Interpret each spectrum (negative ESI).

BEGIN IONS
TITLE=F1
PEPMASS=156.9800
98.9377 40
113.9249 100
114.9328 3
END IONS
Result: Likely inorganic or metal-containing ion. Retention 413 s. CE 21.5.

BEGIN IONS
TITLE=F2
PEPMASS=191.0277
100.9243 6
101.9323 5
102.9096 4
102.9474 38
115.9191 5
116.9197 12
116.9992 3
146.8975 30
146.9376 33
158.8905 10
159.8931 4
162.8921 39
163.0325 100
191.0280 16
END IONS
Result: Likely inorganic or metal-containing ion. The spectrum may be mixed. Retention 412 s. CE 21.5.

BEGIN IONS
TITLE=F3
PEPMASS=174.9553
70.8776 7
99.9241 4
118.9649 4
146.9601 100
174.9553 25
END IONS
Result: Likely inorganic or metal-containing ion. Retention 410 s. CE 21.5.

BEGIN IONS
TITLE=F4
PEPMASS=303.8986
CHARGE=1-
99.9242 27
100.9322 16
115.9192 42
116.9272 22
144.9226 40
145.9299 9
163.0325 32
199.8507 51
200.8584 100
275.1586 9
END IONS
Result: Likely inorganic or metal-containing ion. Retention 413 s. CE 21.5.

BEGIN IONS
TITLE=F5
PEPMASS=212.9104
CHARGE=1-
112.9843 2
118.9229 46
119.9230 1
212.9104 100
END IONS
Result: Likely inorganic or metal-containing ion. Retention 413 s. CE 21.5.

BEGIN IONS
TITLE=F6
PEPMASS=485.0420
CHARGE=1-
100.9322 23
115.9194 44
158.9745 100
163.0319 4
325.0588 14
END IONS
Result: Likely inorganic or metal-containing ion. Retention 413 s. CE 21.5.

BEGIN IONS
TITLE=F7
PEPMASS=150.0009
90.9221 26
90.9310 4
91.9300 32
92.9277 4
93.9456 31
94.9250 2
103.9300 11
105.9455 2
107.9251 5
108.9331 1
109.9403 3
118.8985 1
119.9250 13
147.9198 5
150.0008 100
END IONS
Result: Likely inorganic or metal-containing ion. The spectrum may be mixed. Retention 406 s. CE 21.5.

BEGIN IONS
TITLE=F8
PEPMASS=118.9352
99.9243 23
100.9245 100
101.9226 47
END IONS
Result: Likely inorganic or metal-containing ion. A better scan would help confirm this. The spectrum may be mixed. Retention 411 s. CE 21.5.

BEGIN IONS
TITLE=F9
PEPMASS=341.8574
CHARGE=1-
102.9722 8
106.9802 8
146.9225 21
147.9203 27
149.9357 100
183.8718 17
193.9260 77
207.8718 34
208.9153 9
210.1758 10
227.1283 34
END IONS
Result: Likely inorganic or metal-containing ion. Retention 407 s. CE 21.5.

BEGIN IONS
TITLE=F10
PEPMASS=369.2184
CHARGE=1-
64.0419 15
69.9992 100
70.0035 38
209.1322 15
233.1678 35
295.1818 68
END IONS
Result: Ion formula probably C22H29N2O3-. A better scan would help confirm this. Retention 408 s. CE 21.5.

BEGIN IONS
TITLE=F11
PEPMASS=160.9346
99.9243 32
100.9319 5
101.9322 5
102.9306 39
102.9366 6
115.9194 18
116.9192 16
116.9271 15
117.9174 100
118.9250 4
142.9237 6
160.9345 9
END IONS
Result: Likely inorganic or metal-containing ion. The spectrum may be mixed. Retention 412 s. CE 21.5.

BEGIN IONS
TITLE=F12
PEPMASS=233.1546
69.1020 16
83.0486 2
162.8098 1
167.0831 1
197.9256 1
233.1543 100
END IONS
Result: Ion formula probably C15H21O2-. A better scan would help confirm this. Retention 412 s. CE 21.5.

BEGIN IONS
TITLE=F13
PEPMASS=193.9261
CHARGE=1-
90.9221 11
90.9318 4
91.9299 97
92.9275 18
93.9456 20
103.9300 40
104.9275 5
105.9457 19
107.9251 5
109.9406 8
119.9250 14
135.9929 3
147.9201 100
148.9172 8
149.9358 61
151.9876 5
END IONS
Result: Likely inorganic or metal-containing ion. Retention 411 s. CE 21.5.

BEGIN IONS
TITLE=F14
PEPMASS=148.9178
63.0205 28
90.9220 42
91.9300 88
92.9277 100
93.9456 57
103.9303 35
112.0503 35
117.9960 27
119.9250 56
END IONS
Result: Likely inorganic or metal-containing ion. Retention 407 s. CE 21.5.

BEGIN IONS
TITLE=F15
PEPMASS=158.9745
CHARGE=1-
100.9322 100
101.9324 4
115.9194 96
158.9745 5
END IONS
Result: Likely inorganic or metal-containing ion. Retention 413 s. CE 21.5.

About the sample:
Source: Solanum lycopersicum
Acquired on: Thermo Q Exactive Plus Orbitrap
Sample metadata: method: C30 reversed phase, negative mode; extract: isopropanol/chloroform/methanol lipid extraction; strain: Moneymaker; material: roots; treatment: control (no waterlogging)
Project: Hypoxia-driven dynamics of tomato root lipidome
